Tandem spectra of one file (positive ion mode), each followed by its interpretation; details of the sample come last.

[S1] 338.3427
{"peakList": [[81.0702, 1, "C6H9+"], [83.0857, 3, "C6H11+"], [86.0600, 1], [88.0758, 2, "C4H10NO+"], [95.0855, 2, "C7H11+"], [97.0645, 3, "C6H9O+"], [97.1012, 2, "C7H13+"], [99.0440, 2], [100.0757, 15, "C5H10NO+"], [101.0598, 1], [102.0913, 1, "C5H12NO+"], [109.1014, 1, "C8H13+"], [114.0913, 2, "C6H12NO+"], [123.0803, 2], [128.1066, 2, "C7H14NO+"], [142.1228, 1], [256.2637, 31, "C16H34NO+ (loss of C6H10)"], [338.3420, 100, "C22H44NO+ (precursor)"]]}
-> C22H44NO+; most likely C22H43NO as [M+H]+. No structure assigned. tR 381 s.
Possible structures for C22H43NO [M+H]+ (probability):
- N-cyclohexylhexadecanamide, CCCCCCCCCCCCCCCC(=O)NC1CCCCC1, p=30%
- C=CCCCCNC(=O)CCCCCCCCCCCCCCC (in silico), p=3%
- other, p=67%

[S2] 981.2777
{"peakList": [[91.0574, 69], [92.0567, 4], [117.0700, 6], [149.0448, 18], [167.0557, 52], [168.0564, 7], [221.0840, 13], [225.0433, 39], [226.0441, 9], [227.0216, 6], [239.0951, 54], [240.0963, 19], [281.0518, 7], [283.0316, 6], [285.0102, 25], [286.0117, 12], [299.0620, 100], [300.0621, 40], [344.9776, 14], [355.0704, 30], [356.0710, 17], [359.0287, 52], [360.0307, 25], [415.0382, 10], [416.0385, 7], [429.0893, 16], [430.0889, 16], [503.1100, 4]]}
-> Reads as siloxane background ion. tR 408 s.

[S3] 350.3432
{"peakList": [[81.0701, 5, "C6H9+"], [83.0857, 19, "C6H11+"], [85.1014, 1, "C6H13+"], [86.0601, 2, "C4H8NO+"], [93.0700, 2, "C7H9+"], [95.0856, 5, "C7H11+"], [97.0649, 5, "C6H9O+"], [97.1013, 8, "C7H13+"], [100.0757, 3, "C5H10NO+"], [100.1121, 15, "C6H14N+"], [107.0856, 2, "C8H11+"], [109.1012, 3, "C8H13+"], [111.0805, 3, "C7H11O+"], [111.1169, 3, "C8H15+"], [113.0598, 1], [114.0915, 4, "C6H12NO+"], [121.1012, 4, "C9H13+"], [123.1168, 1, "C9H15+"], [125.0962, 2, "C8H13O+"], [128.1071, 2, "C7H14NO+"], [135.1169, 4, "C10H15+"], [139.1119, 2, "C9H15O+"], [149.1326, 3, "C11H17+"], [163.1482, 1, "C12H19+ (loss of C11H25NO)"], [233.2266, 3, "C17H29+ (loss of C6H15NO)"], [251.2373, 2, "C17H31O+ (loss of C6H13N)"], [268.2637, 7, "C17H34NO+ (loss of C6H10)"], [350.3420, 100, "C23H44NO+ (precursor)"]]}
-> Best ion formula, uncertain: C23H44NO+. The call may need more than this one scan. tR 359 s.

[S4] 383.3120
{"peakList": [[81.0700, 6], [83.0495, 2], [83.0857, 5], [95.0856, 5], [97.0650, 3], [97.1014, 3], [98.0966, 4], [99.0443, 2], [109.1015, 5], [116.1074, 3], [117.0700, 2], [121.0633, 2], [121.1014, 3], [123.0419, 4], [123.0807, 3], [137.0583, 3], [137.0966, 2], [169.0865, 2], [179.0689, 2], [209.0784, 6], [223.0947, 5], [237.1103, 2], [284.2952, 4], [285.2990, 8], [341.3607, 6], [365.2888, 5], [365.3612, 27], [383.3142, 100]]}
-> Small ions: 137.0966 C9H13O+, 121.1014 C9H13+, 117.0700 C9H9+, 116.1074 C6H14NO+, 109.1015 C8H13+, 99.0443 C5H7O2+, 98.0966 C6H12N+, 97.1014 C7H13+, 97.0650 C6H9O+, 95.0856 C7H11+, 83.0857 C6H11+, 83.0495 C5H7O+, 81.0700 C6H9+. Formula: undetermined. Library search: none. tR 352 s.

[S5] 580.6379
{"peakList": [[81.0699, 1, "C6H9+"], [85.1013, 1, "C6H13+"], [95.0855, 2, "C7H11+"], [97.0648, 3], [99.0440, 1], [101.0598, 1], [109.0647, 1], [109.1011, 1, "C8H13+"], [113.0597, 1], [117.0699, 7], [118.0734, 1], [119.0854, 1], [121.1012, 1], [123.0803, 2], [268.2999, 7, "C18H38N+"], [284.2950, 3, "C18H38NO+"], [285.2991, 2], [296.2963, 1], [296.3310, 15, "C20H42N+"], [297.2976, 2], [300.3240, 1], [310.3472, 1, "C21H44N+"], [324.3628, 16, "C22H46N+"], [328.3568, 1, "C21H46NO+"], [352.3939, 7, "C24H50N+"], [356.3892, 1, "C23H50NO+"], [562.6302, 11, "C39H80N+ (loss of H2O)"], [580.6393, 100, "C39H82NO+ (precursor)"]]}
-> C39H82NO+; most likely C39H81NO as [M+H]+. No structure assigned. tR 354 s.

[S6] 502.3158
{"peakList": [[79.0545, 3], [81.0700, 4, "C6H9+"], [83.0856, 3], [85.0287, 4], [85.0651, 8, "C5H9O+"], [91.0543, 12, "C7H7+ benzyl/tropylium"], [95.0857, 4, "C7H11+"], [97.0649, 7, "C6H9O+"], [99.0440, 6, "C5H7O2+"], [99.0805, 3], [107.0855, 4], [109.0650, 9, "C7H9O+"], [109.1012, 5, "C8H13+"], [111.0438, 4], [111.0804, 11, "C7H11O+"], [113.0599, 4, "C6H9O2+"], [123.0806, 10], [125.0963, 4], [127.0751, 6, "C7H11O2+"], [133.1013, 100, "C10H13+"], [141.0910, 3], [147.0806, 3], [149.0963, 29, "C10H13O+"], [153.0912, 11, "C9H13O2+"], [171.1017, 19, "C9H15O3+"], [189.1121, 14, "C9H17O4+"]]}
-> [M+NH4]+ of C29H40O6, probably CCCc1ccc(C2OC(C(O)CO)C3OC(c4ccc(CCC)cc4)OC(CCC)C3O2)cc1. tR 411 s.
Possible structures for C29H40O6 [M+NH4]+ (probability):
- CCCc1ccc(C2OC(C(O)CO)C3OC(c4ccc(CCC)cc4)OC(CCC)C3O2)cc1, p=78%
- other, p=22%

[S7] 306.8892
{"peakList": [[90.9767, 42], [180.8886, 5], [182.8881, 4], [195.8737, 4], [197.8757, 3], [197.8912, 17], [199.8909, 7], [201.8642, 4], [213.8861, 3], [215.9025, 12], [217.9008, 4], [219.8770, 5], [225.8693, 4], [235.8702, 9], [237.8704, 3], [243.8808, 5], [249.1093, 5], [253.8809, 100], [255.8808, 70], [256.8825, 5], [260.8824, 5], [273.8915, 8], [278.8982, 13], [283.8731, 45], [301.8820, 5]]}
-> Reads as inorganic or metal-containing ion. tR 472 s.

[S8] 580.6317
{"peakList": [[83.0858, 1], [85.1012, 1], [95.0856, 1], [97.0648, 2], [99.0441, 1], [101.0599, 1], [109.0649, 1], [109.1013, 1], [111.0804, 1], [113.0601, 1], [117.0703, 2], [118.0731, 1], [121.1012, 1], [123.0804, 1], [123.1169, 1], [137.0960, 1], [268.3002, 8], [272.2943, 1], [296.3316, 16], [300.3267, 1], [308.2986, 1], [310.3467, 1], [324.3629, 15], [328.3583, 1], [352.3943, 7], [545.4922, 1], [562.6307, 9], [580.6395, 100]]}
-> Small ions: 123.1169 C9H15+, 121.1012 C9H13+, 117.0703 C9H9+, 113.0601 C6H9O2+, 109.1013 C8H13+, 95.0856 C7H11+, 85.1012 C6H13+, 83.0858 C6H11+. Formula: undetermined. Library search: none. tR 363 s.

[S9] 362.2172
{"peakList": [[79.0545, 12, "C6H7+"], [81.0701, 15, "C6H9+"], [85.0285, 14, "C4H5O2+"], [85.0650, 22, "C5H9O+"], [90.9767, 38], [93.0700, 19, "C7H9+"], [95.0492, 21, "C6H7O+"], [95.0855, 28, "C7H11+"], [97.0648, 98, "C6H9O+"], [99.0441, 100, "C5H7O2+"], [99.0804, 15, "C6H11O+"], [101.0598, 64, "C5H9O2+"], [107.0856, 14, "C8H11+"], [109.0649, 29, "C7H9O+"], [109.1014, 24, "C8H13+"], [111.0805, 54, "C7H11O+"], [113.0597, 81, "C6H9O2+"], [115.0753, 27, "C6H11O2+"], [121.1013, 19, "C9H13+"], [123.0805, 50], [125.0597, 14, "C7H9O2+"], [131.0704, 13, "C6H11O3+"], [135.0808, 12, "C9H11O+"], [137.0962, 17, "C9H13O+"], [139.0754, 16, "C8H11O2+"], [157.0864, 13, "C8H13O3+"], [158.9640, 23], [169.0856, 16, "C9H13O3+ (loss of C8H19NO4)"]]}
-> C17H32NO7+; most likely C17H28O7 as [M+NH4]+. No structure assigned. tR 455 s.

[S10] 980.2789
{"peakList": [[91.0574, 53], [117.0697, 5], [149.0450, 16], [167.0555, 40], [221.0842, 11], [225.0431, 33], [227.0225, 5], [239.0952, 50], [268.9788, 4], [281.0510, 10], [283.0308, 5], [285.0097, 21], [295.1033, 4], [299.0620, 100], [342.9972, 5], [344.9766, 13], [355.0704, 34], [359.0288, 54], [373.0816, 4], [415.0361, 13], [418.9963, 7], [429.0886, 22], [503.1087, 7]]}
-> Reads as siloxane background ion. tR 416 s.

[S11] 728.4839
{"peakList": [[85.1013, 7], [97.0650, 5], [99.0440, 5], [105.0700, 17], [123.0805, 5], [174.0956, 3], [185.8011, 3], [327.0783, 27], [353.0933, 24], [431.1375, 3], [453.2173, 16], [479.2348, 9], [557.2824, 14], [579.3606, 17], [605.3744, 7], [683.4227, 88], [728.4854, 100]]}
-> Small ions: 105.0700 C8H9+, 97.0650 C6H9O+, 85.1013 C6H13+. Formula: undetermined. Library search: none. tR 447 s.

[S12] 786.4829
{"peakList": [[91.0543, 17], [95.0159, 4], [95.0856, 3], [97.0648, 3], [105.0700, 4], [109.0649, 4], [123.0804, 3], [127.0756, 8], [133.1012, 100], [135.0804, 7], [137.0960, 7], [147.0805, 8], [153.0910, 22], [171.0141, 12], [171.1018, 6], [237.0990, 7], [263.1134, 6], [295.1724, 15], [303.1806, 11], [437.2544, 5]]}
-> Small ions: 133.1012 C10H13+, 127.0756 C7H11O2+, 91.0543 C7H7+. Possible markers: 91.0543 (benzyl or tropylium). Formula: undetermined. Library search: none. tR 393 s.

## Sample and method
Organism: Marinobacter
Instrument: Q Exactive
Preparation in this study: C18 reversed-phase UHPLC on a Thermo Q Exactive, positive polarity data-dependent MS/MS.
Treatment: iron 3 mM
Title: Bacterial inhibitory zone exp 20190118
